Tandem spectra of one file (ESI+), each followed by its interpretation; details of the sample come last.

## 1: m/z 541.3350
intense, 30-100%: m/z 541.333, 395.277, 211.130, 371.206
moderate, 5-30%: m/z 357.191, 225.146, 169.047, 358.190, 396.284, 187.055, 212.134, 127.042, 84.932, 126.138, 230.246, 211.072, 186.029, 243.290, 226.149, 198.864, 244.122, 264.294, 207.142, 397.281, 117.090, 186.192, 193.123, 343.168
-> Ion formula probably C27H50NaO9+. Eluted at 7.8 min.
Candidates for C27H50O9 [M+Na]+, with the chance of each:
  CCCCCCCC(COC1OC(C)C(O)C(O)C1O)CC(=O)OC(CCCCCCC)CC(=O)O 0.08
  CCCCCCCC(CC(=O)OC(CCCCCCC)CC(=O)O)OCC1OC(C)C(O)C(O)C1O 0.03
  something else 0.89
Assigned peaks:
  117.090 = C6H13O2+
  169.047 = C6H10NaO4+
  193.123 = C12H17O2+
  211.130 = C10H20NaO3+
  225.146 = C11H22NaO3+
  395.277 = C21H40NaO5+
  541.333 = precursor

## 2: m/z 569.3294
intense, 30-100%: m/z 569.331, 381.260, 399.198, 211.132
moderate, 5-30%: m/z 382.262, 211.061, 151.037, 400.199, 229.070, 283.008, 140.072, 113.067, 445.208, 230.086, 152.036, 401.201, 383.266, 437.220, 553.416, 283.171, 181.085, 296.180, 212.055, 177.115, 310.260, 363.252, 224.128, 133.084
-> Ion formula probably C28H50NaO10+. This scan alone may not settle the call. Eluted at 7.8 min.

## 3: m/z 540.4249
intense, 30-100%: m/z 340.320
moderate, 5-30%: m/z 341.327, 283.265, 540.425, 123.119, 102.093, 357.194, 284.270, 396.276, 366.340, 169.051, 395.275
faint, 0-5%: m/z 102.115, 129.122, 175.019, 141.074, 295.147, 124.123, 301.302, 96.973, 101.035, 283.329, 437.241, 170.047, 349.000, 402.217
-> Ion formula probably C31H58NO6+. Eluted at 7.9 min.
Assigned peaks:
  169.051 = C8H9O4+
  283.265 = C18H35O2+
  340.320 = C21H42NO2+
  396.276 = C22H38NO5+
  540.425 = precursor

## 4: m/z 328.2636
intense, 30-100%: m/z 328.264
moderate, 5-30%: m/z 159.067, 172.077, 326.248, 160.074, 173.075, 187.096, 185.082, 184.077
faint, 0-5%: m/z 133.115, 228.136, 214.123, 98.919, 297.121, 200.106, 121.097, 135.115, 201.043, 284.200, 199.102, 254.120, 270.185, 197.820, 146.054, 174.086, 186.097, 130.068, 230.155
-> Likely formula C22H33NO ([M+H]+, ion C22H34NO+). Eluted at 7.9 min.

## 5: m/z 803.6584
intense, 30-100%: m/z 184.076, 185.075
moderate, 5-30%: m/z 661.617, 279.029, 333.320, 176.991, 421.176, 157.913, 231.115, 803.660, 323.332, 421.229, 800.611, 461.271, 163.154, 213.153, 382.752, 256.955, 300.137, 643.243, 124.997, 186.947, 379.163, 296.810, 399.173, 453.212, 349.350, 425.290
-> Ion formula probably C45H92N2O7P+. Eluted at 8.0 min.
Assigned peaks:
  124.997 = C4HN2O3+
  184.076 = C12H10NO+
  323.332 = C22H43O+
  803.660 = precursor

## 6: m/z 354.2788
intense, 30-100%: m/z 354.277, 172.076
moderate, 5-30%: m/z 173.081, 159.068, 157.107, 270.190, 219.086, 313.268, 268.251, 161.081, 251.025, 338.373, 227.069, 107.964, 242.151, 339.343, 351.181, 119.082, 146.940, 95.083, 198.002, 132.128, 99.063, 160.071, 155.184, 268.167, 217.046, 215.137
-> Ion formula probably C24H36NO+. Eluted at 8.2 min.

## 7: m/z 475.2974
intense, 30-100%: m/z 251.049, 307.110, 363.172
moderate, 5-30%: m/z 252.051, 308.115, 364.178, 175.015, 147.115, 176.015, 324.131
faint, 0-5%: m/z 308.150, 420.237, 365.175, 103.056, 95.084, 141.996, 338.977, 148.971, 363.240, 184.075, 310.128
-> Ion formula probably C28H44O4P+. Eluted at 8.2 min.

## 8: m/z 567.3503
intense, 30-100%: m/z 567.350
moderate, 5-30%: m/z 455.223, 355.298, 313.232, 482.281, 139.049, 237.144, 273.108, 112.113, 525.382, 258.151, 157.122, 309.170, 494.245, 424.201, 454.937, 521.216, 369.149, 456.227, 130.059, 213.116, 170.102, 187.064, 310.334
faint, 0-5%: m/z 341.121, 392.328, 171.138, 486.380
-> By mass alone: 170.102 C6H12N5O+, 112.113 C7H14N+. Formula: undetermined. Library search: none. Eluted at 8.3 min.

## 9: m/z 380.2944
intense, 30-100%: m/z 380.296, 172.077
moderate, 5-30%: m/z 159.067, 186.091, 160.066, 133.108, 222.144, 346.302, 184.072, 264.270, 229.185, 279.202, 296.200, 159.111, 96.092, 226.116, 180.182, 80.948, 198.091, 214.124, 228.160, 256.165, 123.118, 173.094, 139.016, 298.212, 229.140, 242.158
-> Ion formula probably C26H38NO+. This scan alone may not settle the call. Eluted at 8.3 min.

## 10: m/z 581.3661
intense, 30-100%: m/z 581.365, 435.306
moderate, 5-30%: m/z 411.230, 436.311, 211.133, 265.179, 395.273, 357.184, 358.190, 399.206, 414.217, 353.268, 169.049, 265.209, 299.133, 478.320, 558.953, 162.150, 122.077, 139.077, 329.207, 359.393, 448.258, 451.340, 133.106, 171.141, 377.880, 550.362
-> Losses from the precursor: C6H10O4 to 435.306. By mass alone: 162.150 C8H20NO2+. Formula: undetermined. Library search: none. Eluted at 8.4 min.

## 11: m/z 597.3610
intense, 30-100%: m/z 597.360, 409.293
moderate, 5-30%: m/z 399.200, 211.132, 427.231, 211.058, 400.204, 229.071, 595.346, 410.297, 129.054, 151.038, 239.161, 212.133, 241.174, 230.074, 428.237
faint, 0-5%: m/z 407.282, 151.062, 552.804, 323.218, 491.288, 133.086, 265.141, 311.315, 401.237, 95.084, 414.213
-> Formula: undetermined. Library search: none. Eluted at 8.5 min.

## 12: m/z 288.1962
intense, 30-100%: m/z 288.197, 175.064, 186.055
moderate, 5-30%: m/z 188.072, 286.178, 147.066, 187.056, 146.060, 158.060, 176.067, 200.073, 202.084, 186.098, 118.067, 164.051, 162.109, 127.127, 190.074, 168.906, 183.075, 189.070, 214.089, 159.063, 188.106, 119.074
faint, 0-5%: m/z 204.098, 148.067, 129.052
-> The ion is C18H26NO2+. This scan alone may not settle the call. Eluted at 8.6 min.

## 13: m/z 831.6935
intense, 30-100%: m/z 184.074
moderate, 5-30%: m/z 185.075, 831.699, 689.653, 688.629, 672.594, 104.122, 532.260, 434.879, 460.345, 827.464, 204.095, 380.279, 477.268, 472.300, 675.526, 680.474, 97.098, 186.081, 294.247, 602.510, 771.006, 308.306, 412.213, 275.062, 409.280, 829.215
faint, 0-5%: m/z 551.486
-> Ion formula probably C47H96N2O7P+. Eluted at 8.6 min.
Assigned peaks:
  184.074 = C5H15NO4P+
  380.279 = C22H38NO4+
  831.699 = precursor

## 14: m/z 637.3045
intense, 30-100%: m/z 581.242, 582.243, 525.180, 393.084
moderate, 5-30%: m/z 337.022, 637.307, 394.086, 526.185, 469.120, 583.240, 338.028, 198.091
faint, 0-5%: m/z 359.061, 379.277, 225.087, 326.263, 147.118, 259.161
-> Ion formula probably C33H51O8P2+. Eluted at 8.7 min.
Candidates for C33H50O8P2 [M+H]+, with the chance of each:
  CC(C)(C)c1ccc(OP2(=O)OCC3(CO2)COP(=O)(Oc2ccc(C(C)(C)C)cc2C(C)(C)C)OC3)c(C(C)(C)C)c1 0.47
  something else 0.53
Assigned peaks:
  147.118 = C11H15+
  225.087 = C8H18O5P+
  393.084 = C15H23O8P2+
  469.120 = C21H27O8P2+
  525.180 = C25H35O8P2+
  581.242 = C29H43O8P2+ loss of C4H8
  637.307 = precursor

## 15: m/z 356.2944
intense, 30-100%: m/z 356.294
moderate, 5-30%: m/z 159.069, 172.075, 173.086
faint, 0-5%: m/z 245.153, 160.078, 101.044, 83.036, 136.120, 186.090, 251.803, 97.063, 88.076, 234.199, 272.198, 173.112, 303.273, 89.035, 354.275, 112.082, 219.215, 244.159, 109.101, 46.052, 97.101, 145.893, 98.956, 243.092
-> Ion formula probably C24H38NO+. Eluted at 8.7 min.

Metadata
Source given for the study: Homo sapiens
Mass spectrometer: maXis
Preparation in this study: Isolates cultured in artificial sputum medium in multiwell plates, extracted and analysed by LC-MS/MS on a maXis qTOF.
Material: culture
Medium: artificial sputum medium
Title: CF Strains ASM Media
